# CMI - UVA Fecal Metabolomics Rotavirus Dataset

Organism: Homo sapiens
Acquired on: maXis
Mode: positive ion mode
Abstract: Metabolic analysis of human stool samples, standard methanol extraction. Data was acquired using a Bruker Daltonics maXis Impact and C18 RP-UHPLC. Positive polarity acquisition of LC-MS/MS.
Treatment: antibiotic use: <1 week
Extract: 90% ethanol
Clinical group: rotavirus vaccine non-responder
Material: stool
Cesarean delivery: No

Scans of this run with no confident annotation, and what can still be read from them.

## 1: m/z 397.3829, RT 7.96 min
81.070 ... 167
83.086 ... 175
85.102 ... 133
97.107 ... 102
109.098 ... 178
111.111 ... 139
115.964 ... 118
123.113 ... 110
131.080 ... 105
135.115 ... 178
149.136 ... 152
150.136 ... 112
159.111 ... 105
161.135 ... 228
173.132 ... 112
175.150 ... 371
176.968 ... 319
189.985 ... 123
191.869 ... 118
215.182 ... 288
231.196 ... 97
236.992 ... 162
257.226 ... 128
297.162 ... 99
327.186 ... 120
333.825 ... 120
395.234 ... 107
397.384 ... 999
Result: Composition C29H49+; not identified further. This scan alone may not settle the call. Much of the strong signal is not assigned to this ion.

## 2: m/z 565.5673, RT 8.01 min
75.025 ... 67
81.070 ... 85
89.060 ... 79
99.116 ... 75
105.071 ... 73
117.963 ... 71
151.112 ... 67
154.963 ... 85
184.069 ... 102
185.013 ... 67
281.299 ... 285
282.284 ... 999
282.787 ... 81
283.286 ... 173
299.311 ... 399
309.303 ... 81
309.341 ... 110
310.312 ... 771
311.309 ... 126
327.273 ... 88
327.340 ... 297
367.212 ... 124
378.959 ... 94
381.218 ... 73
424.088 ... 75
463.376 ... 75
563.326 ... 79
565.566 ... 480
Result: Ion formula probably C36H73N2O2+.

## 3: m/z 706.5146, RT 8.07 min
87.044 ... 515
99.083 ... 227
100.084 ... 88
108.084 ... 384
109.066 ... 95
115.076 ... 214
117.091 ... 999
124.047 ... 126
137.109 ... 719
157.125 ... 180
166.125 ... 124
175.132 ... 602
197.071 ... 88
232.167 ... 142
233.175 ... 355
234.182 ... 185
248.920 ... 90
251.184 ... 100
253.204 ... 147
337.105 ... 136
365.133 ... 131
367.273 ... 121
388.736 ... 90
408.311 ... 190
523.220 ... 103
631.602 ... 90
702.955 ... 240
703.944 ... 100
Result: By mass alone: 115.076 C6H11O2+, 87.044 C4H7O2+.

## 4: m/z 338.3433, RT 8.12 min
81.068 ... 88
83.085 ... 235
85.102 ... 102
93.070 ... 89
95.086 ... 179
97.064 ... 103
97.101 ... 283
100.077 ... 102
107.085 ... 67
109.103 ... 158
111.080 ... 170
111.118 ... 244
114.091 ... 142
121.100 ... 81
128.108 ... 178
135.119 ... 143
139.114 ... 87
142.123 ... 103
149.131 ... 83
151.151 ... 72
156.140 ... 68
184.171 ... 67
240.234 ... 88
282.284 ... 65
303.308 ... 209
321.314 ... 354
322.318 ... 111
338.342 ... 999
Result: Composition C22H44NO+; not identified further. Likely class: Fatty Acyls. (p = 1.00).
Peaks:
- m/z 338.342 precursor
- m/z 240.234 C15H30NO+
- m/z 142.123 C8H16NO+
- m/z 128.108 C7H14NO+
- m/z 114.091 C6H12NO+
- m/z 111.118 C8H15+
- m/z 111.080 C7H11O+
- m/z 109.103 C8H13+
- m/z 100.077 C5H10NO+
- m/z 97.101 C7H13+
- m/z 97.064 C6H9O+
- m/z 95.086 C7H11+
- m/z 93.070 C7H9+
- m/z 85.102 C6H13+
- m/z 83.085 C6H11+

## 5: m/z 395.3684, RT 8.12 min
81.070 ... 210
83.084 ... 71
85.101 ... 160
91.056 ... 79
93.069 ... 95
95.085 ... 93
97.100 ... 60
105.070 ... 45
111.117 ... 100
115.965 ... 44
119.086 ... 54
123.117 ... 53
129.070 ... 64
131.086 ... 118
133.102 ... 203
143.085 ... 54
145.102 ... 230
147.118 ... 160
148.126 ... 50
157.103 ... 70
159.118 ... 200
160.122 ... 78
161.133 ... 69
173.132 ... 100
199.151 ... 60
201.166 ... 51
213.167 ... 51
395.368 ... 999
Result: Ion formula probably C29H47+. Likely class: Steroids and steroid derivatives. (p = 0.88).
Candidates, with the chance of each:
- Ikshusterol, CCC(CCC(C)C1CCC2C3C(O)C=C4CC(O)CCC4(C)C3CCC12C)C(C)C as [M+H-2H2O]+: 0.19
- Stigmast-4-ene-3,6-diol, CCC(CCC(C)C1CCC2C3CC(O)C4=CC(O)CCC4(C)C3CCC12C)C(C)C as [M+H-2H2O]+: 0.04
- CCC(CCC(C)C1CCC2C3C=CC4=CC=CCC4(C)C3CCC12C)C(C)C as [M+H]+: 0.04
- something else: 0.73
Peaks:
- m/z 395.368 precursor
- m/z 173.132 C13H17+
- m/z 161.133 C12H17+
- m/z 159.118 C12H15+
- m/z 157.103 C12H13+
- m/z 147.118 C11H15+
- m/z 145.102 C11H13+
- m/z 143.085 C11H11+
- m/z 133.102 C10H13+
- m/z 131.086 C10H11+
- m/z 129.070 C10H9+
- m/z 123.117 C9H15+
- m/z 119.086 C9H11+
- m/z 111.117 C8H15+
- m/z 105.070 C8H9+
- m/z 95.085 C7H11+
- m/z 85.101 C6H13+
- m/z 81.070 C6H9+

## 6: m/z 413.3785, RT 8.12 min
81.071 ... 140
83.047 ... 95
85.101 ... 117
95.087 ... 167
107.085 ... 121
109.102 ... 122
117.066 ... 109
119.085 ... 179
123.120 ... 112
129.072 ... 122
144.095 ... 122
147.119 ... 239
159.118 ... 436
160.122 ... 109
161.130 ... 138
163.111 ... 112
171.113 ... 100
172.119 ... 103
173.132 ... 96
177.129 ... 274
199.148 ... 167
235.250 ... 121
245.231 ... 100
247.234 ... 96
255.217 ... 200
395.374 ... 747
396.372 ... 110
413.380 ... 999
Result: Composition C29H49O+; not identified further.

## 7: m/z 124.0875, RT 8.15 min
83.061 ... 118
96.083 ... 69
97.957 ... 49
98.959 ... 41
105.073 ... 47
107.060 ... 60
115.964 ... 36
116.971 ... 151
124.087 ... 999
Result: Composition C6H10N3+; not identified further.

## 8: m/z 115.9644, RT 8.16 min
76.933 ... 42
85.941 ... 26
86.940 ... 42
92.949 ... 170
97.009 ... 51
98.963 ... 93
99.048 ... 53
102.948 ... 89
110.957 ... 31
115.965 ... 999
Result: Likely inorganic or metal-containing ion. (p = 0.80)

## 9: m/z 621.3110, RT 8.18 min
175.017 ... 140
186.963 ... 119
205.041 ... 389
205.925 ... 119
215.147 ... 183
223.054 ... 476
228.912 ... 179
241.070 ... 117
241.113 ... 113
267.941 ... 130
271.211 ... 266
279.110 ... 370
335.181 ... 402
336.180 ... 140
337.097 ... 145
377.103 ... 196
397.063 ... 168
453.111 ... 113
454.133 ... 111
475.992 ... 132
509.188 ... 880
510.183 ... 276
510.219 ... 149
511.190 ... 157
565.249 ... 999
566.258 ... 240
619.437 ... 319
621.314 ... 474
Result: Likely formula C33H50O7P2 ([M+H]+, ion C33H51O7P2+). This scan alone may not settle the call. (p = 0.86).
Peaks:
- m/z 621.314 precursor
- m/z 566.258 C29H44O7P2+•
- m/z 565.249 C29H43O7P2+
- m/z 509.188 C25H35O7P2+
- m/z 454.133 C21H28O7P2+•
- m/z 397.063 C17H19O7P2+
- m/z 337.097 C13H23O6P2+
- m/z 335.181 C26H23+
- m/z 241.113 C9H23O3P2+
- m/z 223.054 C11H12O3P+
- m/z 205.041 C4H15O5P2+
- m/z 175.017 C6H8O4P+

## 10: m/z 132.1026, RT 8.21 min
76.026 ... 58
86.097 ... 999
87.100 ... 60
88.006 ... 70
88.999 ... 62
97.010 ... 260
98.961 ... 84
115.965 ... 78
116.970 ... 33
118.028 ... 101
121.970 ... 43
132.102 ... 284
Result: Tentatively Leucine, CC(C)CC(N)C(=O)O or a related isomer (C6H13NO2, [M+H]+). Likely class: Carboxylic acids and derivatives. (p = 0.51).
Candidates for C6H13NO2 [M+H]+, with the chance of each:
- Leucine, CC(C)CC(N)C(=O)O: 0.51
- Isoleucine, CCC(C)C(N)C(=O)O: 0.07
- something else: 0.42
Peaks:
- m/z 132.102 precursor
- m/z 86.097 C5H12N+

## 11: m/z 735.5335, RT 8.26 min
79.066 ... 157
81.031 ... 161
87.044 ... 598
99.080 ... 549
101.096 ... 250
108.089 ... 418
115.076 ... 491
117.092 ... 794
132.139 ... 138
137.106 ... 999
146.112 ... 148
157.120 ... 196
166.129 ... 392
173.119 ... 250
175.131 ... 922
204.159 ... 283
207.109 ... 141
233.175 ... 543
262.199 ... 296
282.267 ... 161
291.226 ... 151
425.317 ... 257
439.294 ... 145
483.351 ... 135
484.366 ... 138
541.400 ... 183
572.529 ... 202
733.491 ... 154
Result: By mass alone: 173.119 C9H17O3+, 132.139 C7H18NO+, 117.092 C6H13O2+, 115.076 C6H11O2+, 87.044 C4H7O2+.

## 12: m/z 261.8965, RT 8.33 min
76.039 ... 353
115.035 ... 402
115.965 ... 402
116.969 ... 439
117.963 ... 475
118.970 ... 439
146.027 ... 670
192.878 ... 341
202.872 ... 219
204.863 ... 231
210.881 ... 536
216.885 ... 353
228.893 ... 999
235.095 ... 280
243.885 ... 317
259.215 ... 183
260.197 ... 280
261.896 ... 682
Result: Likely inorganic or metal-containing ion. (p = 0.65)

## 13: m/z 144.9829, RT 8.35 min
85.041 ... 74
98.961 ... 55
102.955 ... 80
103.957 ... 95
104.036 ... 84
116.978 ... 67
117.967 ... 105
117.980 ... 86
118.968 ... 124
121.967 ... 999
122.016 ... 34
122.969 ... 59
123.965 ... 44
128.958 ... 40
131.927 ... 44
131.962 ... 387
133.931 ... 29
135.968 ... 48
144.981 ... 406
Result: Likely inorganic or metal-containing ion. (p = 0.80)

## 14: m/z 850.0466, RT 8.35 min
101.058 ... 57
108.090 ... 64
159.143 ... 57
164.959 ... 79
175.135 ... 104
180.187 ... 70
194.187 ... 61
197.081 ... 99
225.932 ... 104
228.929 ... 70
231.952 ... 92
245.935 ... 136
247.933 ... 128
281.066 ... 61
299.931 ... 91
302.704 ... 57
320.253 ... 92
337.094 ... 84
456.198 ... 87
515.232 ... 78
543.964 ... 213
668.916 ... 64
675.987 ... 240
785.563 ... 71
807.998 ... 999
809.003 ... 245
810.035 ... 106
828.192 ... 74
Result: Neutral losses: C3H6 to 807.998.

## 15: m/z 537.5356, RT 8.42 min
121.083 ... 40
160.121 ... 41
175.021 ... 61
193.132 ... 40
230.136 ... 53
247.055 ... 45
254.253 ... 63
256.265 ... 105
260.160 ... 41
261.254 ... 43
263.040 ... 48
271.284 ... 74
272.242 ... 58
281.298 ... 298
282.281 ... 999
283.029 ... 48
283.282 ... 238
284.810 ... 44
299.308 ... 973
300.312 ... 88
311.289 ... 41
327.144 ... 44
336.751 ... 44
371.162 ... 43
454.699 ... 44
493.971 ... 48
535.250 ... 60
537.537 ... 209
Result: Tentatively N-[2-(hexadecanoylamino)ethyl]hexadecanamide, CCCCCCCCCCCCCCCC(=O)NCCNC(=O)CCCCCCCCCCCCCCC or a related isomer (C34H68N2O2, [M+H]+). Likely class: Fatty Acyls. This scan alone may not settle the call. (p = 0.63).
Candidates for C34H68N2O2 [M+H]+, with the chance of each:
- N-[2-(hexadecanoylamino)ethyl]hexadecanamide, CCCCCCCCCCCCCCCC(=O)NCCNC(=O)CCCCCCCCCCCCCCC: 0.63
- something else: 0.37
Peaks:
- m/z 537.537 precursor
- m/z 299.308 C18H39N2O+
- m/z 282.281 C18H36NO+
- m/z 281.298 C18H37N2+
- m/z 261.254 C14H33N2O2+
- m/z 256.265 C16H34NO+

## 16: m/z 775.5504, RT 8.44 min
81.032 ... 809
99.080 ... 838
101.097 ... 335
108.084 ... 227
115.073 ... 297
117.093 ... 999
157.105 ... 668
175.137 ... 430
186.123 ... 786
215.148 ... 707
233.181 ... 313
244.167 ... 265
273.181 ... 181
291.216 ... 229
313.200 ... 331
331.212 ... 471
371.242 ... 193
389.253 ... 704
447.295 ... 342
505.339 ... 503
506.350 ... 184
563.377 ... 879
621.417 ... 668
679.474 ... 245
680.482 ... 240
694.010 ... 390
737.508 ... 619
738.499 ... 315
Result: By mass alone: 101.097 C6H13O+.

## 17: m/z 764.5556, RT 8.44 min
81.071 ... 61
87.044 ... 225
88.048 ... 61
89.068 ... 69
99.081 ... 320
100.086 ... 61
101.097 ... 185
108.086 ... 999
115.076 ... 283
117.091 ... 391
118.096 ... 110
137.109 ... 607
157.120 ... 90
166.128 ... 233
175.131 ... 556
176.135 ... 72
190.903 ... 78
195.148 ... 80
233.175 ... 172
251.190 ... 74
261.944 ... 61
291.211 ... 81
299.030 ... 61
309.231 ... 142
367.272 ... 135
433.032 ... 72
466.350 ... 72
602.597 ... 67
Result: By mass alone: 101.097 C6H13O+, 87.044 C4H7O2+, 81.071 C6H9+.

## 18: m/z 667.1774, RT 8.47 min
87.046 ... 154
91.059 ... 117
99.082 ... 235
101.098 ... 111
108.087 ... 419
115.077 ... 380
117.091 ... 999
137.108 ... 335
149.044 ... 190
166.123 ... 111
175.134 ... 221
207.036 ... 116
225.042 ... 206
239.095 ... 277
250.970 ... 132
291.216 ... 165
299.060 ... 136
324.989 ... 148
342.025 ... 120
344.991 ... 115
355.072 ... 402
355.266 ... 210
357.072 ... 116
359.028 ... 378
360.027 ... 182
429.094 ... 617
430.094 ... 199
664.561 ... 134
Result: Likely siloxane background ion. (p = 0.95)

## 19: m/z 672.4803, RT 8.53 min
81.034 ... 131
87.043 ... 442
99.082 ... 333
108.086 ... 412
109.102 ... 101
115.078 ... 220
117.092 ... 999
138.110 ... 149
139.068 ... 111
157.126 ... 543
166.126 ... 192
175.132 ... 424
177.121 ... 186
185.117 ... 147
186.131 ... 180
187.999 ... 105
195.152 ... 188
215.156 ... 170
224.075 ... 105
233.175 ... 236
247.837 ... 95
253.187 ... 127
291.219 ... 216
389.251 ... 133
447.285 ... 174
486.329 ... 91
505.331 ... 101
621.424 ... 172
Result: By mass alone: 109.102 C8H13+, 81.034 C5H5O+.
